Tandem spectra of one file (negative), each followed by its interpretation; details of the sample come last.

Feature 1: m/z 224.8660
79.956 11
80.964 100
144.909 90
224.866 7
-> Reads as inorganic or metal-containing ion. RT = 2.1 min Collision energy 57.

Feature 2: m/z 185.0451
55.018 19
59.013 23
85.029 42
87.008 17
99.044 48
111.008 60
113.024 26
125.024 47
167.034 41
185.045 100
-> Tentative composition C8H9O5-. The call may need more than this one scan. RT = 2.1 min Collision energy 57.
Peak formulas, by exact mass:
- 55.018 = C3H3O- (C5H6O4 lost)
- 59.013 = C2H3O2- (C6H6O3 lost)
- 85.029 = C4H5O2- (C4H4O3 lost)
- 87.008 = C3H3O3- (C5H6O2 lost)
- 99.044 = C5H7O2- (C3H2O3 lost)
- 111.008 = C5H3O3- (C3H6O2 lost)
- 113.024 = C5H5O3- (C3H4O2 lost)
- 125.024 = C6H5O3- (C2H4O2 lost)
- 167.034 = C8H7O4- (H2O lost)
- 185.045 = C8H9O5- precursor

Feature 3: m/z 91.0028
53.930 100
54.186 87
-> Reads as inorganic or metal-containing ion. A better scan would help confirm this. RT = 2.1 min Collision energy 57.

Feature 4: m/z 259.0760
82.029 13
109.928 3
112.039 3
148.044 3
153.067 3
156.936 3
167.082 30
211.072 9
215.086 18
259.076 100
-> Tentatively PyroGlu-Met, CSCCC(NC(=O)C1CCC(=O)N1)C(=O)O or a related isomer (C10H16N2O4S, [M-H]-). Class: Carboxylic acids and derivatives. RT = 2.1 min Collision energy 57.
Candidates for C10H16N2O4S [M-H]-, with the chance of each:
- PyroGlu-Met, CSCCC(NC(=O)C1CCC(=O)N1)C(=O)O: 0.69
- not listed: 0.31
Peak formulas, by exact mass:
- 82.029 = C4H4NO- (C6H11NO3S lost)
- 112.039 = C5H6NO2- (C5H9NO2S lost)
- 148.044 = C5H10NO2S- (C5H5NO2 lost)
- 153.067 = C7H9N2O2- (C3H6O2S lost)
- 167.082 = C8H11N2O2- (C2H4O2S lost)
- 211.072 = C9H11N2O4- (CH4S lost)
- 215.086 = C9H15N2O2S- (CO2 lost)
- 259.076 = C10H15N2O4S- precursor

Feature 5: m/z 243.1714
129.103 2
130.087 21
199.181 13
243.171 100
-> C12H23N2O3-; most likely C12H24N2O3 as [M-H]-. No structure assigned. Class: Carboxylic acids and derivatives. RT = 2.1 min Collision energy 57.
Candidates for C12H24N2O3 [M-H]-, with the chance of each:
- Leucylleucine, CC(C)CC(N)C(=O)NC(CC(C)C)C(=O)O: 0.30
- H-Leu-Ile-OH, CCC(C)C(NC(=O)C(N)CC(C)C)C(=O)O: 0.13
- H-Ile-Leu-OH, CCC(C)C(N)C(=O)NC(CC(C)C)C(=O)O: 0.05
- Isoleucylisoleucine, CCC(C)C(N)C(=O)NC(C(=O)O)C(C)CC: 0.04
- not listed: 0.48
Peak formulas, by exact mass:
- 129.103 = C6H13N2O- (C6H10O2 lost)
- 130.087 = C6H12NO2- (C6H11NO lost)
- 199.181 = C11H23N2O- (CO2 lost)
- 243.171 = C12H23N2O3- precursor

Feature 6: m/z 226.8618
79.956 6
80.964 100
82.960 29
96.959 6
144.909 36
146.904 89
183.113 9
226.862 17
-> Reads as inorganic or metal-containing ion. The spectrum may be mixed. RT = 2.1 min Collision energy 57.

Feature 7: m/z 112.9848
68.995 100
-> [M-H]- of C2HF3O2, probably Trifluoroacetic acid, O=C(O)C(F)(F)F. Class: Carboxylic acids and derivatives. A better scan would help confirm this. RT = 2.1 min Collision energy 57.
Candidates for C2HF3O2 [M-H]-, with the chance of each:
- Trifluoroacetic acid, O=C(O)C(F)(F)F: 0.77
- not listed: 0.23
Peak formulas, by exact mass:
- 68.995 = CF3- (CO2 lost)

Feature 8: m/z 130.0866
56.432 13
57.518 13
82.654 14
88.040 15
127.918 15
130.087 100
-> Tentative composition C6H12NO2-. A better scan would help confirm this. RT = 2.1 min Collision energy 57.

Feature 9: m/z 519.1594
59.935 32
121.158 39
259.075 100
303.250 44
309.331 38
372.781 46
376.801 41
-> Composition C20H31N4O8S2-; not identified further. This ion alone may not settle the call. Some main peaks are unassigned, so the spectrum may be mixed. RT = 2.1 min Collision energy 57.

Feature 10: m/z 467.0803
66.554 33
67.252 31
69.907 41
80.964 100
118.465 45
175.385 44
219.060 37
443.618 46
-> Reads as inorganic or metal-containing ion. A better scan would help confirm this. RT = 2.1 min Collision energy 57.

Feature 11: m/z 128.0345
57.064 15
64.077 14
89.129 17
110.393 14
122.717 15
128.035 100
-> Composition C5H6NO3-; not identified further. A better scan would help confirm this. RT = 2.1 min Collision energy 57.

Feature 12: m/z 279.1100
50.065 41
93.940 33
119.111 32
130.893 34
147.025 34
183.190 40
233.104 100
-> Composition C12H15N4O4-; not identified further. A better scan would help confirm this. Some main peaks are unassigned, so the spectrum may be mixed. RT = 2.1 min Collision energy 57.

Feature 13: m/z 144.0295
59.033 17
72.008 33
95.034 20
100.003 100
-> C5H6NO4-; most likely C5H7NO4 as [M-H]-. No structure assigned. RT = 2.1 min Collision energy 57.
Candidates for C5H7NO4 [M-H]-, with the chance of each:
- 4,6-dihydroxypiperidine-2,3-dione, O=C1NC(O)CC(O)C1=O: 0.08
- (ethenoxycarbonylamino) acetate, C=COC(=O)NOC(C)=O: 0.03
- not listed: 0.89
Peak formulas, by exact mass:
- 72.008 = C2H2NO2- (C3H4O2 lost)
- 100.003 = C3H2NO3- (C2H4O lost)

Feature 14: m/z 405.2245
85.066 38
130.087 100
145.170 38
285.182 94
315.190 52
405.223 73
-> C18H33N2O8-; most likely C18H34N2O8 as [M-H]-. No structure assigned. A better scan would help confirm this. RT = 2.1 min Collision energy 57.
Peak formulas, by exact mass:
- 85.066 = C5H9O-
- 130.087 = C6H12NO2-
- 145.170 = C8H21N2-
- 285.182 = C14H25N2O4- (C4H8O4 lost)
- 315.190 = C15H27N2O5- (C3H6O3 lost)
- 405.223 = C18H33N2O8- precursor

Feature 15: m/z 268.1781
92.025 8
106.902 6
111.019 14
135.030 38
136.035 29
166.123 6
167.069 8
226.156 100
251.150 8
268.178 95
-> C12H22N5O2-; most likely C12H23N5O2 as [M-H]-. No structure assigned. Class: Carboxylic acids and derivatives. RT = 2.1 min Collision energy 57.
Candidates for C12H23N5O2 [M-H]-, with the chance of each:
- cyclo(L-Leu-Arg), CC(C)CC1NC(=O)C(CCCNC(=N)N)NC1=O: 0.31
- CCC(C)C1NC(=O)C(CCCNC(=N)N)NC1=O (in silico): 0.04
- not listed: 0.65
Peak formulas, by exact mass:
- 92.025 = C4H2N3- (C8H20N2O2 lost)
- 111.019 = C4H3N2O2- (C8H19N3 lost)
- 135.030 = C5H3N4O- (C7H19NO lost)
- 166.123 = C10H16NO- (C2H6N4O lost)
- 226.156 = C11H20N3O2- (CH2N2 lost)
- 251.150 = C12H19N4O2- (NH3 lost)
- 268.178 = C12H22N5O2- precursor

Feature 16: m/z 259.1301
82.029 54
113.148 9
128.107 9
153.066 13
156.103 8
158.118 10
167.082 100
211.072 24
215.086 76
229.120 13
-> No confident match or formula. The spectrum may be mixed. RT = 2.1 min Collision energy 57.

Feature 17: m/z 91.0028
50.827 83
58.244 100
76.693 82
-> Reads as inorganic or metal-containing ion. A better scan would help confirm this. RT = 2.1 min Collision energy 57.

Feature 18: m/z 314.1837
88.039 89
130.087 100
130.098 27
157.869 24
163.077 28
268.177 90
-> Neutral losses: CH2O2 to 268.177. RT = 2.1 min Collision energy 57.

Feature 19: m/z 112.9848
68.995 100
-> [M-H]- of C2HF3O2, probably Trifluoroacetic acid, O=C(O)C(F)(F)F. Class: Carboxylic acids and derivatives. A better scan would help confirm this. RT = 2.1 min Collision energy 57.
Candidates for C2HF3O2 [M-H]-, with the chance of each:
- Trifluoroacetic acid, O=C(O)C(F)(F)F: 0.77
- not listed: 0.23
Peak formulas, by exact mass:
- 68.995 = CF3- (CO2 lost)

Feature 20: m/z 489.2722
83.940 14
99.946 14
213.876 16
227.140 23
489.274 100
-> Tentative composition C25H37N4O6-. A better scan would help confirm this. RT = 2.2 min Collision energy 57.

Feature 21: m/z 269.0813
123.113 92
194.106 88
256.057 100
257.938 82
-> Composition C11H14ClN4O2-; not identified further. This ion alone may not settle the call. Some main peaks are unassigned, so the spectrum may be mixed. RT = 2.2 min Collision energy 57.

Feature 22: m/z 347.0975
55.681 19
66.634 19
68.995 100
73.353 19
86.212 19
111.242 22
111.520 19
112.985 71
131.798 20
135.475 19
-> Composition C13H16N4NaO6-; not identified further. This ion alone may not settle the call. RT = 2.2 min Collision energy 57.
Peak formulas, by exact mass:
- 68.995 = CH2NaO2-
- 112.985 = C2H2NaO4-

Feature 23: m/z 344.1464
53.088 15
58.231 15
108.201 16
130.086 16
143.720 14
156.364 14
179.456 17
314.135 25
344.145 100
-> Composition C14H22N3O7-; not identified further. This ion alone may not settle the call. RT = 2.2 min Collision energy 57.

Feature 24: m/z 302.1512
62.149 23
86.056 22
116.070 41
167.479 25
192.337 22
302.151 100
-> Composition C16H20N3O3-; not identified further. A better scan would help confirm this. RT = 2.2 min Collision energy 57.

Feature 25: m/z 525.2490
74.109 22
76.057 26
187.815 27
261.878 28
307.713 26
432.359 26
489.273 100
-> Tentative composition C25H38ClN4O6-. This ion alone may not settle the call. Some main peaks are unassigned, so the spectrum may be mixed. RT = 2.2 min Collision energy 57.

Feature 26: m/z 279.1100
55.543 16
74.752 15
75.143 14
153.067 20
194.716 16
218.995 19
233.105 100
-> Composition C12H15N4O4-; not identified further. A better scan would help confirm this. RT = 2.2 min Collision energy 57.
Peak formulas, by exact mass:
- 153.067 = C7H9N2O2- (C5H6N2O2 lost)
- 233.105 = C11H13N4O2- (CH2O2 lost)

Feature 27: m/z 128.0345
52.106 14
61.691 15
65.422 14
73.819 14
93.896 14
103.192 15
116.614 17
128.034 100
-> Composition C5H6NO3-; not identified further. A better scan would help confirm this. Some main peaks are unassigned, so the spectrum may be mixed. RT = 2.2 min Collision energy 57.

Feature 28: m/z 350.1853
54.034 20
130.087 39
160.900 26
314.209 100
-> C15H29ClN3O4-; most likely C15H29N3O4 as [M+Cl]-. No structure assigned. A better scan would help confirm this. RT = 2.2 min Collision energy 57.
Candidates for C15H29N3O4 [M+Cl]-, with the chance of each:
- Leu-Leu-Ala, CC(C)CC(N)C(=O)NC(CC(C)C)C(=O)NC(C)C(=O)O: 0.08
- Ile-Ile-Ala, CCC(C)C(N)C(=O)NC(C(=O)NC(C)C(=O)O)C(C)CC: 0.06
- Leu-Ile-Ala, CCC(C)C(NC(=O)C(N)CC(C)C)C(=O)NC(C)C(=O)O: 0.04
- Ile-Leu-Ala, CCC(C)C(N)C(=O)NC(CC(C)C)C(=O)NC(C)C(=O)O: 0.03
- Ile-Ala-Leu, CCC(C)C(N)C(=O)NC(C)C(=O)NC(CC(C)C)C(=O)O: 0.03
- not listed: 0.76
Peak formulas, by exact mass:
- 54.034 = C3H4N-
- 130.087 = C6H12NO2-
- 314.209 = C15H28N3O4- (HCl lost)

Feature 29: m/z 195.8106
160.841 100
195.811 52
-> Reads as inorganic or metal-containing ion. A better scan would help confirm this. RT = 2.2 min Collision energy 57.

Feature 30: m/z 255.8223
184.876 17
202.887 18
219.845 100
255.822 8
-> Reads as inorganic or metal-containing ion. RT = 2.2 min Collision energy 57.

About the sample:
MS platform: Thermo Q Exactive HF hybrid Orbitrap
Preparation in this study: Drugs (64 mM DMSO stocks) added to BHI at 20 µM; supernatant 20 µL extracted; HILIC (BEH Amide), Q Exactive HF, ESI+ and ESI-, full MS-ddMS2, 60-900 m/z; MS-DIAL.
Sample metadata: run type: pooled QC; chromatography: HILIC; ACQUITY UPLC BEH Amide (150 x 2.1mm,1.7um); material: Media; factor: Pool; sample source: bacterial growth media
Study: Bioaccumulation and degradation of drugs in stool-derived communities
